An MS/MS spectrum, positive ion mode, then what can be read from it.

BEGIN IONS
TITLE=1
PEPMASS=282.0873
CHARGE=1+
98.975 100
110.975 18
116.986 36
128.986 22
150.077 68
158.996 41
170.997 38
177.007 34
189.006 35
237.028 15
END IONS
Likely calcium adduct ion: CaC8H20NO7+. Estimated probability 0.78. Elutes at 0.4 min.

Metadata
Species named by the depositors: Homo sapiens
Instrument: Q Exactive
Material: surface swab
Setting: house
Extract: ethanol
Project: Homechem LCMS data
